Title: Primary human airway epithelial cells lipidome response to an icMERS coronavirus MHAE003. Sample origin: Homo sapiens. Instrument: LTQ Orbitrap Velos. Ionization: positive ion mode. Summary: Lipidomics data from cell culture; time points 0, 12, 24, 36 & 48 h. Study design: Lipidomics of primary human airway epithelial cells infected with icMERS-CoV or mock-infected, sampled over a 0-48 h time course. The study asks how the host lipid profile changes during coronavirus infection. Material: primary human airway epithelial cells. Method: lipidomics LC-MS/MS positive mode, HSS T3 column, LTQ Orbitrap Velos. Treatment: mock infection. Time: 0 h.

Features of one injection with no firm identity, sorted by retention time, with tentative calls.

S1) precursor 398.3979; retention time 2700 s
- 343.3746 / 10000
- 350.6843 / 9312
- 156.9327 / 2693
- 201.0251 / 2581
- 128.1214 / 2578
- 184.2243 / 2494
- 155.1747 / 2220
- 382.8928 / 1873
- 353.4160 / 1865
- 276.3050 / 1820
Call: Tentative composition C25H52NO2+. Much of the strong signal is not assigned to this ion.

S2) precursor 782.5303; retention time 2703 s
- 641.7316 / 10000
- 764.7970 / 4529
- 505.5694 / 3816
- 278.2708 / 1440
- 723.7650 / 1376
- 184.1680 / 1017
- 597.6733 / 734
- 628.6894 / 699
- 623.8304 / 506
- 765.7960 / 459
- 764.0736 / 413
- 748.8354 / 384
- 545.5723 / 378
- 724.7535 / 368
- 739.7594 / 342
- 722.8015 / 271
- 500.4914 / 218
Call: Tentative composition C43H77NO9P+. A better scan would help confirm this. Much of the strong signal is not assigned to this ion.

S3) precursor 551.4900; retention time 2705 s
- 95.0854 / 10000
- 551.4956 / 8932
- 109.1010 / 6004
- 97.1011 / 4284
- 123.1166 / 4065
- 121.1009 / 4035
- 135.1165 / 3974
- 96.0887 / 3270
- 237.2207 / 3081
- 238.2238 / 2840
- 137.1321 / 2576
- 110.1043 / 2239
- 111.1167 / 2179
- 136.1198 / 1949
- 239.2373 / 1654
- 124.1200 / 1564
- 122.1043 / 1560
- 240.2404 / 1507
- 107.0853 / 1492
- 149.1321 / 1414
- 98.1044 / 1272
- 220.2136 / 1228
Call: Small ions: 149.1321 C11H17+, 137.1321 C10H17+, 135.1165 C10H15+, 123.1166 C9H15+, 121.1009 C9H13+, 111.1167 C8H15+, 109.1010 C8H13+, 107.0853 C8H11+, 97.1011 C7H13+, 95.0854 C7H11+.

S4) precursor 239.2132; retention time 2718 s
- 239.2116 / 10000 <C14H27N2O+ (precursor)>
- 182.1538 / 3767 <C11H20NO+>
- 222.1850 / 1483 <C14H24NO+>
- 196.1694 / 1196 <C12H22NO+>
- 221.2012 / 963 <C14H25N2+>
- 124.1120 / 798 <C8H14N+>
- 164.1434 / 709 <C11H18N+>
- 139.1116 / 635 <C9H15O+>
- 138.1276 / 634 <C9H16N+>
- 98.0964 / 457 <C6H12N+>
- 125.0960 / 453 <C8H13O+>
- 178.1590 / 299 <C12H20N+>
- 127.1309 / 271
- 126.1276 / 267 <C8H16N+>
- 140.1262 / 185
- 139.1230 / 157 <C8H15N2+>
- 156.1382 / 140
- 165.1273 / 114
- 197.0412 / 86
- 179.1436 / 82
- 116.9679 / 80
- 142.1225 / 79
Call: C14H27N2O+; most likely C14H26N2O as [M+H]+. No structure assigned. (p = 0.72)

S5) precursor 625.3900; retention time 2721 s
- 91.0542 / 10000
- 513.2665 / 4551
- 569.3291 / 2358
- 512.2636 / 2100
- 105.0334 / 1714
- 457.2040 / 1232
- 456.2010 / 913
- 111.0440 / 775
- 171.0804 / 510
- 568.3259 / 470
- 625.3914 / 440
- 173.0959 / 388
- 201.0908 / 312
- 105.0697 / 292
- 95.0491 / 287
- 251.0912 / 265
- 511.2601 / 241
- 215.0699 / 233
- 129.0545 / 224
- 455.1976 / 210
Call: Neutral losses: C4H8 to 569.3291. Small ions: 91.0542 C7H7+. Often a marker: 91.0542 (benzyl or tropylium); isomers are possible. Formula candidates: C34H57O10+ 0.11.

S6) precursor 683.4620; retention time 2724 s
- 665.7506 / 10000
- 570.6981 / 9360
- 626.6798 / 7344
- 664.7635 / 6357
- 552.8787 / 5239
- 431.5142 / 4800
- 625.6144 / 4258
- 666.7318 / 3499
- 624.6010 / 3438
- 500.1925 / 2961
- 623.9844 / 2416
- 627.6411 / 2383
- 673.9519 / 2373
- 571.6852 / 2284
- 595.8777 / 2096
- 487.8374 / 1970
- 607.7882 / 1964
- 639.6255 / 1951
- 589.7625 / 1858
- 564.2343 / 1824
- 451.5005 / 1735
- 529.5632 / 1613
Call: Ion formula C40H63N2O7+; adduct and structure open. This ion alone may not settle the call. Much of the strong signal is not assigned to this ion.

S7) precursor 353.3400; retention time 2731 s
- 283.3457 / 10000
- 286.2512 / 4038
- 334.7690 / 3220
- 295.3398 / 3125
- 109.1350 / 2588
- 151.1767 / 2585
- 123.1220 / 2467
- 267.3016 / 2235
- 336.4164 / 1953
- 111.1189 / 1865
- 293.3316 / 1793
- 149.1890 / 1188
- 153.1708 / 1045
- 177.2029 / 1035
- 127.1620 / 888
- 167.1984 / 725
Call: Ion formula C23H45O2+; adduct and structure open. A better scan would help confirm this. Much of the strong signal is not assigned to this ion.

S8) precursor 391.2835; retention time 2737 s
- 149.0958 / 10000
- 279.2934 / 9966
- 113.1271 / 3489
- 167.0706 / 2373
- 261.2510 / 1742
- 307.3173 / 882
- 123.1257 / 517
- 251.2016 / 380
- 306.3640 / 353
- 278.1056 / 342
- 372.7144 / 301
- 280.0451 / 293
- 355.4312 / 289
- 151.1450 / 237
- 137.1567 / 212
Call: Tentative composition C24H39O4+. Much of the strong signal is not assigned to this ion.
